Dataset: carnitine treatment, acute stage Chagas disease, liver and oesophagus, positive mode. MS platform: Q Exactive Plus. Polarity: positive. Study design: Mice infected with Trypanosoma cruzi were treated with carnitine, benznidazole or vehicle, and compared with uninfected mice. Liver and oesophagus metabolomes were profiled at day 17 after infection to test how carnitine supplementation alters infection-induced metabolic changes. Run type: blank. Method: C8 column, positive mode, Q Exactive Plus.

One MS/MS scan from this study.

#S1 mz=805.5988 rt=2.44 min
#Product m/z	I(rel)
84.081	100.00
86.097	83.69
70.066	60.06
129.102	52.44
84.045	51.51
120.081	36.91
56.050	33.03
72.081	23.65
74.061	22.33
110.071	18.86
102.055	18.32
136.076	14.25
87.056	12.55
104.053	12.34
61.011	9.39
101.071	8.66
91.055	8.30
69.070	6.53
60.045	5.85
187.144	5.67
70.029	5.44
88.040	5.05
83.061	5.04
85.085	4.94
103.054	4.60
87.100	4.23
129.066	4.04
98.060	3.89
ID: Low-mass fragments fit 136.076 C8H10NO+, 129.102 C6H13N2O+, 120.081 C8H10N+, 110.071 C5H8N3+, 102.055 C4H8NO2+, 101.071 C4H9N2O+, 91.055 C7H7+, 88.040 C3H6NO2+, 87.056 C3H7N2O+, 86.097 C5H12N+, 84.081 C5H10N+, 84.045 C4H6NO+, 83.061 C4H7N2+, 74.061 C3H8NO+, 72.081 C4H10N+, 70.066 C4H8N+, 70.029 C3H4NO+, 69.070 C5H9+, 60.045 C2H6NO+, 56.050 C3H6N+. Commonly read as 120.081 (phenylalanine immonium), 110.071 (histidine immonium), 86.097 (leucine or isoleucine immonium), though other structures fit. No formula scored well. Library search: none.
